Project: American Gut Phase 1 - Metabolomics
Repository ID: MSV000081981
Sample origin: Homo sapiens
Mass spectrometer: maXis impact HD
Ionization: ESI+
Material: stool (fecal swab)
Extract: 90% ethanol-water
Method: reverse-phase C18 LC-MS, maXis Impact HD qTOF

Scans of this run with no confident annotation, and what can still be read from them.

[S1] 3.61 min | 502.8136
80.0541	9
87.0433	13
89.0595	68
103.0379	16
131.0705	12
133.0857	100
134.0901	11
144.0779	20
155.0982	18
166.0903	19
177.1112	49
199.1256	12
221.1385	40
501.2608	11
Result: By mass alone: 133.0857 C6H13O3+, 131.0705 C6H11O3+, 89.0595 C4H9O2+, 87.0433 C4H7O2+.

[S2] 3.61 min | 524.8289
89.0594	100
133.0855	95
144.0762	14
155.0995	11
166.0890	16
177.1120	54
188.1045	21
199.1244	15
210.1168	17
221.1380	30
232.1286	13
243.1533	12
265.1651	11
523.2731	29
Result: By mass alone: 144.0762 C5H10N3O2+, 133.0855 C6H13O3+, 89.0594 C4H9O2+.

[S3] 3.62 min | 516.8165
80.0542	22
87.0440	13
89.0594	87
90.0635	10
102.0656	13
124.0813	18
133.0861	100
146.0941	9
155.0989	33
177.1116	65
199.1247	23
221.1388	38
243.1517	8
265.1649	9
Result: By mass alone: 133.0861 C6H13O3+, 102.0656 C3H8N3O+, 89.0594 C4H9O2+, 87.0440 C4H7O2+.

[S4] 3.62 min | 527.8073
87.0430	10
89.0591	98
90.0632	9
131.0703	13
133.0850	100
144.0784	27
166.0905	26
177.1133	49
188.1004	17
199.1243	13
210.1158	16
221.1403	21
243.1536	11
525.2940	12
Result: By mass alone: 131.0703 C6H11O3+, 89.0591 C4H9O2+.

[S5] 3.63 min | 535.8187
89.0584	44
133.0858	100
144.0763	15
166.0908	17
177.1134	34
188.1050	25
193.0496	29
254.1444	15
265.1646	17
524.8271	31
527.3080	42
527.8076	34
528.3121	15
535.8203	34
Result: By mass alone: 144.0763 C5H10N3O2+, 133.0858 C6H13O3+.

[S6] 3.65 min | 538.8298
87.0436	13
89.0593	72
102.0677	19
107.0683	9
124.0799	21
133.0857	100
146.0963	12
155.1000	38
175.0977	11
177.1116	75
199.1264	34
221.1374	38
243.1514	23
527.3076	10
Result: By mass alone: 146.0963 C10H12N+, 133.0857 C6H13O3+, 89.0593 C4H9O2+, 87.0436 C4H7O2+.

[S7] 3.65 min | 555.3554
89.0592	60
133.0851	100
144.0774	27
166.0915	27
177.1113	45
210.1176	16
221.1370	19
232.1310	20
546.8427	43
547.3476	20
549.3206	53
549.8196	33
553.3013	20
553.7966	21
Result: Best ion formula, uncertain: C30H51O9+. A better scan would help confirm this.

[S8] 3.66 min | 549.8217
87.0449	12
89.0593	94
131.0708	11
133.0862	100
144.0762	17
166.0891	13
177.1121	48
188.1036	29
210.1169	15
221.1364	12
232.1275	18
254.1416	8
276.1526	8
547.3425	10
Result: By mass alone: 144.0762 C5H10N3O2+, 133.0862 C6H13O3+, 89.0593 C4H9O2+.

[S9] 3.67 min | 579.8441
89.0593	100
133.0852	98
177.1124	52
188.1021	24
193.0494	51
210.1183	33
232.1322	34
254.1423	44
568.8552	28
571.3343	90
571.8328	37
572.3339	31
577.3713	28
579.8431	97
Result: By mass alone: 89.0593 C4H9O2+.

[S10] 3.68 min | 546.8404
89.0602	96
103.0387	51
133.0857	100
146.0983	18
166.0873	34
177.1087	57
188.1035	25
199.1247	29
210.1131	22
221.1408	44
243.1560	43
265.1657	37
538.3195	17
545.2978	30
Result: By mass alone: 133.0857 C6H13O3+, 103.0387 C4H7O3+, 89.0602 C4H9O2+.

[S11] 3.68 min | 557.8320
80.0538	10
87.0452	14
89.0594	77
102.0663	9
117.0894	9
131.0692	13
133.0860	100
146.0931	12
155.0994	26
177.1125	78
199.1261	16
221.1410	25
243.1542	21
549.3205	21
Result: By mass alone: 133.0860 C6H13O3+, 89.0594 C4H9O2+.

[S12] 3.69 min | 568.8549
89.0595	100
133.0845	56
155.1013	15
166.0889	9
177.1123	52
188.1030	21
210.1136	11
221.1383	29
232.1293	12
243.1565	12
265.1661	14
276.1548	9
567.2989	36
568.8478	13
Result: By mass alone: 89.0595 C4H9O2+.

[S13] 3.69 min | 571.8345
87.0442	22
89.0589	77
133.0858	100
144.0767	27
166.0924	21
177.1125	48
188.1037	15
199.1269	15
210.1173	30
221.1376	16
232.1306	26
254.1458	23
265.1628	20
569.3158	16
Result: By mass alone: 144.0767 C5H10N3O2+, 133.0858 C6H13O3+, 89.0589 C4H9O2+, 87.0442 C4H7O2+.

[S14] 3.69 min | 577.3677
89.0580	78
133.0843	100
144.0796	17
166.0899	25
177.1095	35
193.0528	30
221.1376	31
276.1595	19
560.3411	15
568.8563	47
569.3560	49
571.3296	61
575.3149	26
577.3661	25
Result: Precursor loses NH3 to 560.3411.

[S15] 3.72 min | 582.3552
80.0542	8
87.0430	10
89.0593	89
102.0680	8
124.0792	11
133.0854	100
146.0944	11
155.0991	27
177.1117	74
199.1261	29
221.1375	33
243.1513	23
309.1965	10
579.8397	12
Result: By mass alone: 133.0854 C6H13O3+, 89.0593 C4H9O2+.

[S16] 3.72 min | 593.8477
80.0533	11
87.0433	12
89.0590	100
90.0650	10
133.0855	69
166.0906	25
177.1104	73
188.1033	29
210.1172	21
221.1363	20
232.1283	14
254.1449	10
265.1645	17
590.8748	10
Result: By mass alone: 133.0855 C6H13O3+, 89.0590 C4H9O2+, 87.0433 C4H7O2+.

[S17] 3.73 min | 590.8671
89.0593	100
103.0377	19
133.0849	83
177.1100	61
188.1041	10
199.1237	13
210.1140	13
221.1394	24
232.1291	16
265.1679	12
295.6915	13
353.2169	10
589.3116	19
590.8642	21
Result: By mass alone: 89.0593 C4H9O2+.

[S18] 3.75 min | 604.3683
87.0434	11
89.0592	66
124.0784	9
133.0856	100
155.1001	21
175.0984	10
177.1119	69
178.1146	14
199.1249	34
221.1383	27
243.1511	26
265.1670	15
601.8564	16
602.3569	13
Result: Ion formula C30H54NO11+; adduct and structure open. A better scan would help confirm this.
Annotated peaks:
- m/z 265.1670 C15H23NO3+•
- m/z 221.1383 C10H21O5+
- m/z 177.1119 C8H17O4+
- m/z 133.0856 C6H13O3+
- m/z 89.0592 C4H9O2+
- m/z 87.0434 C4H7O2+

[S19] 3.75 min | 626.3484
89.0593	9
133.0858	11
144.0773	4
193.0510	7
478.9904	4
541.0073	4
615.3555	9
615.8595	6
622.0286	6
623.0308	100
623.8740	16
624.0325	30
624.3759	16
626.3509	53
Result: Best ion formula, uncertain: C30H53NNaO11+. Another ion of the same compound would help confirm this. Much of the strong signal is not assigned to this ion.

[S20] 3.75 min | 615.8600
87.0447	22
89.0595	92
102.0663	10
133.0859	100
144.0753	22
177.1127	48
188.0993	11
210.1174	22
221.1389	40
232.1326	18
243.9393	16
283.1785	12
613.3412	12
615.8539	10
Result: By mass alone: 133.0859 C6H13O3+, 89.0595 C4H9O2+.

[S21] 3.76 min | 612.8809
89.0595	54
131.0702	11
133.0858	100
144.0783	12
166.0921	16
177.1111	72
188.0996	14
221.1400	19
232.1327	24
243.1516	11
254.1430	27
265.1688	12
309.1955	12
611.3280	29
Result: By mass alone: 133.0858 C6H13O3+, 131.0702 C6H11O3+, 89.0595 C4H9O2+.

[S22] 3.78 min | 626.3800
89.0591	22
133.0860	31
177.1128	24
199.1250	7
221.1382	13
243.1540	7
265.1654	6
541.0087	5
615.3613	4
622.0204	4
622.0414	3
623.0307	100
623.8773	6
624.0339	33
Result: By mass alone: 133.0860 C6H13O3+, 89.0591 C4H9O2+.

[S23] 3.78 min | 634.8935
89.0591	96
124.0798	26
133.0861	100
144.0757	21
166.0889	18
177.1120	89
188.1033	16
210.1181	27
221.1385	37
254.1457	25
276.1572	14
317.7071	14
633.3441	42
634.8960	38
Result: By mass alone: 144.0757 C5H10N3O2+, 133.0861 C6H13O3+, 89.0591 C4H9O2+.

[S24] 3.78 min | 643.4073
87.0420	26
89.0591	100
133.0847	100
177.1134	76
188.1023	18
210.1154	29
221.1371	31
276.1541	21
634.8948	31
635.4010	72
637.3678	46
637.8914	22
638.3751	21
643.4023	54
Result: Best ion formula, uncertain: C34H59O11+. A better scan would help confirm this. Much of the strong signal is not assigned to this ion.

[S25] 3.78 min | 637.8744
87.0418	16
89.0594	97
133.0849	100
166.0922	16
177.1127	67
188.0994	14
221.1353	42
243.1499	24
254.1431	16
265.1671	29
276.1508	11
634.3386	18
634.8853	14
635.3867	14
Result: By mass alone: 89.0594 C4H9O2+.

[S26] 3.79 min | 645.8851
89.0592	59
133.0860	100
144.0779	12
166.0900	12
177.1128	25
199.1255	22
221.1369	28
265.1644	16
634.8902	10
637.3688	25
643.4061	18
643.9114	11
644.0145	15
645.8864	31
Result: By mass alone: 133.0860 C6H13O3+, 89.0592 C4H9O2+.

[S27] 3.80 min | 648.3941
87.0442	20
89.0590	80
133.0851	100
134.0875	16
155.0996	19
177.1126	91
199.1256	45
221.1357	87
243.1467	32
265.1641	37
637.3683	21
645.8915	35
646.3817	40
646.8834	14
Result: Best ion formula, uncertain: C32H58NO12+. A better scan would help confirm this.
Annotated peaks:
- m/z 265.1641 C12H25O6+
- m/z 177.1126 C8H17O4+
- m/z 133.0851 C6H13O3+
- m/z 89.0590 C4H9O2+
- m/z 87.0442 C4H7O2+

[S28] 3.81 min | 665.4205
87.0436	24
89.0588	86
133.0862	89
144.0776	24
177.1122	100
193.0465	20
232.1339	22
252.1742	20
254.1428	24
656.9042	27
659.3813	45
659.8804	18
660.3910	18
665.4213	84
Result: Best ion formula, uncertain: C32H61N2O12+. Another ion of the same compound would help confirm this.
Annotated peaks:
- m/z 665.4213 C32H61N2O12+ (precursor)
- m/z 252.1742 C18H22N+
- m/z 177.1122 C8H17O4+
- m/z 133.0862 C6H13O3+
- m/z 89.0588 C4H9O2+
- m/z 87.0436 C4H7O2+

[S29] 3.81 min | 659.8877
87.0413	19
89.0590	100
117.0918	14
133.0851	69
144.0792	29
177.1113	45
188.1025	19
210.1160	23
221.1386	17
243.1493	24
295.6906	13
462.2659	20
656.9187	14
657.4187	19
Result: By mass alone: 89.0590 C4H9O2+.
